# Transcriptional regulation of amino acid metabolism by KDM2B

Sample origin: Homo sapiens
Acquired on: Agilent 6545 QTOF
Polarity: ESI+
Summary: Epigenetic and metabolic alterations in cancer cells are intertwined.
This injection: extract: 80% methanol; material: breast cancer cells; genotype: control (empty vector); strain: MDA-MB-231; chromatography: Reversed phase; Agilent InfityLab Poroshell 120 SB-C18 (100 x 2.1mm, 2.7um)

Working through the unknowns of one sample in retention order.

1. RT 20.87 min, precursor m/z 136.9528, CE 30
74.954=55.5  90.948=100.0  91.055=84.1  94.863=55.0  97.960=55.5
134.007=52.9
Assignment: Reads as inorganic or metal-containing ion. Estimated probability 0.65.

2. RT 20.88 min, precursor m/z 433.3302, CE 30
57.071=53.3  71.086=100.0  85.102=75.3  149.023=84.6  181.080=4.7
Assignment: Main product ions: 149.023 C8H5O3+, 85.102 C6H13+, 71.086 C5H11+, 57.071 C4H9+. Ion C27H45O4+, likely [M+H]+ of C27H44O4; structure open. Estimated probability 0.92.
Possible structures for C27H44O4 [M+H]+ (probability): 14% CC(C)CCCCCCCOC(=O)c1ccccc1C(=O)OCCCCCCC(C)C; 9% 2-O-decyl 1-O-nonyl benzene-1,2-dicarboxylate, CCCCCCCCCCOC(=O)c1ccccc1C(=O)OCCCCCCCCC; 77% something else

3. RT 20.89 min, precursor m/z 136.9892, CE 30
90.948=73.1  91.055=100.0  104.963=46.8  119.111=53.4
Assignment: Probably not a sample metabolite as such: iron adduct ion, FeC2H9O3+. A better scan would help confirm this. Estimated probability 0.94.

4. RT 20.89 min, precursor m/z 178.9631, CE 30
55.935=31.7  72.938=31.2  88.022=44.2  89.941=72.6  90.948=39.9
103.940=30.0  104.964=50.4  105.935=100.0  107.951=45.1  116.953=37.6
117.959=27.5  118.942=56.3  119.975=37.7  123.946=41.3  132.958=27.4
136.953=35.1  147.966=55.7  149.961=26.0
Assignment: Reads as inorganic or metal-containing ion. Estimated probability 0.80.

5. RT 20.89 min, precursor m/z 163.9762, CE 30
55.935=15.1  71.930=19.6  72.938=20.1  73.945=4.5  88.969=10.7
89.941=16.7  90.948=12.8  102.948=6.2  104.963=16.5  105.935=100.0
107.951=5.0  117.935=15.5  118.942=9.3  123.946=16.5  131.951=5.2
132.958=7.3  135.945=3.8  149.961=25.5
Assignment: Reads as inorganic or metal-containing ion. Estimated probability 0.80.

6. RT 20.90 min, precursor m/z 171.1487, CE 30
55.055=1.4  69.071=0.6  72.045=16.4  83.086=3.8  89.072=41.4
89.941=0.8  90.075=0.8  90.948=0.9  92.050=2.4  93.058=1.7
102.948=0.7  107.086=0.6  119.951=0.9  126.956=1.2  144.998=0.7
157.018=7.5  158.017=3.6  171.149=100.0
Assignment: Fragments: 92.050 C6H6N+, 89.072 C3H9N2O+, 83.086 C6H11+, 72.045 C3H6NO+. Tentatively 3-Cyclohexyl-1,1-dimethylurea, CN(C)C(=O)NC1CCCCC1 (C9H18N2O, [M+H]+). Estimated probability 0.64.
Possible structures for C9H18N2O [M+H]+ (probability): 64% 3-Cyclohexyl-1,1-dimethylurea, CN(C)C(=O)NC1CCCCC1; 36% something else

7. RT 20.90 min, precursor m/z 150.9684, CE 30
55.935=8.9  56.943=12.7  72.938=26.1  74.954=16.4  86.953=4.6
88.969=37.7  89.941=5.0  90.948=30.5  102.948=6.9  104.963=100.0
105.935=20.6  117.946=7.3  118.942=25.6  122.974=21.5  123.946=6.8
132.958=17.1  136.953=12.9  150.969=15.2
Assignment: Reads as inorganic or metal-containing ion. Estimated probability 0.80.

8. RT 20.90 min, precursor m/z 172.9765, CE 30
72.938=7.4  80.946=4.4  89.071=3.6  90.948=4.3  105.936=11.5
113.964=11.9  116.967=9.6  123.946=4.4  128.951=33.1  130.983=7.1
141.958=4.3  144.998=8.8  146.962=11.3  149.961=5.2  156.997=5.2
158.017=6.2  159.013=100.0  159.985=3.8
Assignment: Reads as inorganic or metal-containing ion. Estimated probability 0.80.

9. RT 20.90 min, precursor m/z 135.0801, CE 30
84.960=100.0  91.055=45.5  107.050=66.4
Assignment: Neutral losses: C2H4 to 107.050. Assigned ions: 107.050 C7H7O+, 91.055 C7H7+. Composition C9H11O+; not identified further. Estimated probability 1.00.
Possible structures for C9H10O [M+H]+ (probability): 12% anol, CC=Cc1ccc(O)cc1; 88% something else

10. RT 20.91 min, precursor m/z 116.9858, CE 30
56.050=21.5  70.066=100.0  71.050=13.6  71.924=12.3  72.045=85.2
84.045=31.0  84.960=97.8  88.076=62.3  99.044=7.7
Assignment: Neutral losses: CH4O to 84.960. No formula scored well. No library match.

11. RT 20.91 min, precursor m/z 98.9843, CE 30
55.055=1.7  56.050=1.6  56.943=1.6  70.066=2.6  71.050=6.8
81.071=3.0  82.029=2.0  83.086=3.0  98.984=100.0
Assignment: No formula scored well. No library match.

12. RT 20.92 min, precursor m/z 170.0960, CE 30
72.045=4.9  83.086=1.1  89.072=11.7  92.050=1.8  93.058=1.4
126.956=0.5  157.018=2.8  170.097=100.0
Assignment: Neutral losses: C6H6 to 92.050. Composition C12H12N+; not identified further.

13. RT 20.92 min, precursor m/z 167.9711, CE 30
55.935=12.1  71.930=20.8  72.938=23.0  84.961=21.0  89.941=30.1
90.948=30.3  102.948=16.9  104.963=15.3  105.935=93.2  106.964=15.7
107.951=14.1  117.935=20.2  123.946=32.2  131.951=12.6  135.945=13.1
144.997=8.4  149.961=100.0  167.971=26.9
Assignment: Reads as inorganic or metal-containing ion. Estimated probability 0.80.

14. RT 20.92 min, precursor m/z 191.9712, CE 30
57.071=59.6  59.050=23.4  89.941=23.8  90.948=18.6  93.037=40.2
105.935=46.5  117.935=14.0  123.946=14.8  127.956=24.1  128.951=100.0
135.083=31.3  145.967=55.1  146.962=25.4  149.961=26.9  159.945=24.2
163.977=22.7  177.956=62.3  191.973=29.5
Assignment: Reads as inorganic or metal-containing ion. Estimated probability 0.80.

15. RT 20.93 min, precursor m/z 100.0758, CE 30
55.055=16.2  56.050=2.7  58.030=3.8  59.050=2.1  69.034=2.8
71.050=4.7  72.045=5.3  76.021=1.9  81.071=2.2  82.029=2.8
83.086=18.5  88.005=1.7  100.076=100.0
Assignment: Neutral losses: C2H4 to 72.045, CH5N to 69.034, C3H6 to 58.030, CH3NO to 55.055. Assigned ions: 72.045 C3H6NO+, 55.055 C4H7+. Best ion formula, uncertain: C5H10NO+. Estimated probability 0.85.

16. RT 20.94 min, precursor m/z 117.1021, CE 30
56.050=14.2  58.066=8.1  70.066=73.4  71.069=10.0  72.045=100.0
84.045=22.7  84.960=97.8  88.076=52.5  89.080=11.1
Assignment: Neutral losses: C2H7N to 72.045. Fragments: 72.045 C3H6NO+, 70.066 C4H8N+. Ion C5H13N2O+, likely [M+H]+ of C5H12N2O; structure open. Estimated probability 0.90. The spectrum may be mixed.
Possible structures for C5H12N2O [M+H]+ (probability): 56% Tetramethylurea, CN(C)C(=O)N(C)C; 44% something else

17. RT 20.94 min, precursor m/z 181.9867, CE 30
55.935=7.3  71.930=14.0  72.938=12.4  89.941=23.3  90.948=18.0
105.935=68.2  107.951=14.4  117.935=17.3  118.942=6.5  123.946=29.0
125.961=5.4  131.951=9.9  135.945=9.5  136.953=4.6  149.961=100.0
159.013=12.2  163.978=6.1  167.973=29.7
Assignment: Reads as inorganic or metal-containing ion. Estimated probability 0.80.

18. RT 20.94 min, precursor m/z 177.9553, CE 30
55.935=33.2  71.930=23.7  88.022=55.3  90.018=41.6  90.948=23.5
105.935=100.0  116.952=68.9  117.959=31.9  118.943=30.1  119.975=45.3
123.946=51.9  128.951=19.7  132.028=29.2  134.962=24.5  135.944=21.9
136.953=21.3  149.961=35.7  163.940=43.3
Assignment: Reads as inorganic or metal-containing ion. Estimated probability 0.80.

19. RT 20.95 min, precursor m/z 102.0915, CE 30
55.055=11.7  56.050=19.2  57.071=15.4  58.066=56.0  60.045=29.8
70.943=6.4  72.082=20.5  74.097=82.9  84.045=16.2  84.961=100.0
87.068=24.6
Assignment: Neutral losses: CO to 74.097, CH2O to 72.082, C3H6 to 60.045, C2H6O to 56.050. Assigned ions: 74.097 C4H12N+, 60.045 C2H6NO+, 58.066 C3H8N+. Best ion formula, uncertain: C5H12NO+. Estimated probability 0.84.

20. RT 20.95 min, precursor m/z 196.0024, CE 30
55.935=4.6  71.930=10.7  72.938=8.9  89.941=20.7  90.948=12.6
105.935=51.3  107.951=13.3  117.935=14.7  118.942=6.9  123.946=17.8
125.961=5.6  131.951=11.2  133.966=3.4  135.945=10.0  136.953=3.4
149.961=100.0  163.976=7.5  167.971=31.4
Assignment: Reads as inorganic or metal-containing ion. Estimated probability 0.80.

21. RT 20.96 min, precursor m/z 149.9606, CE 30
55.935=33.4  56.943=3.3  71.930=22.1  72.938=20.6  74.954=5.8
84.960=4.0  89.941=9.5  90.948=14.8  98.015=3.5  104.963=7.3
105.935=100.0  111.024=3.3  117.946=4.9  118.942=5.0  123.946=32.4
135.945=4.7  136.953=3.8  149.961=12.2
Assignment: Reads as inorganic or metal-containing ion. Estimated probability 0.80.

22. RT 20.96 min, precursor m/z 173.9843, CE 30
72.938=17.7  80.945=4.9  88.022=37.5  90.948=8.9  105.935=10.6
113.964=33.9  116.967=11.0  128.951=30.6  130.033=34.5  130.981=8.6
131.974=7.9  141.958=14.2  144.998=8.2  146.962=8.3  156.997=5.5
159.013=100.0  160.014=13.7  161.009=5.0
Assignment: Reads as inorganic or metal-containing ion. Estimated probability 0.80.

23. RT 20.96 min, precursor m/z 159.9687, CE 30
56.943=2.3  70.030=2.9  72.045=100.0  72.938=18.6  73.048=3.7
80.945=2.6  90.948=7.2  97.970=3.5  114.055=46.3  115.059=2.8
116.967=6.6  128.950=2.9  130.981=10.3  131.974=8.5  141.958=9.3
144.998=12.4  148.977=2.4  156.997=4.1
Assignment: Reads as inorganic or metal-containing ion. A better scan would help confirm this. Estimated probability 0.78.

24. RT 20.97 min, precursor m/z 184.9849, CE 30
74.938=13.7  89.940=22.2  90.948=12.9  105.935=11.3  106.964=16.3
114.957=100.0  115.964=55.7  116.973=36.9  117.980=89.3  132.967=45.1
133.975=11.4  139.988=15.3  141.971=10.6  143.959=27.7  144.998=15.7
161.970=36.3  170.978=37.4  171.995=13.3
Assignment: Reads as inorganic or metal-containing ion. Estimated probability 0.80.

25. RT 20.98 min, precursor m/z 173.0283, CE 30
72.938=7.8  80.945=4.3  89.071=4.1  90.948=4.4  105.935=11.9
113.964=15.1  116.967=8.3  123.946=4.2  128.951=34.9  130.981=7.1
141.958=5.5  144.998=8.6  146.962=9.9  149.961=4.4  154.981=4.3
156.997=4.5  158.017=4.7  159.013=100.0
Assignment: Reads as inorganic or metal-containing ion. Estimated probability 0.80.
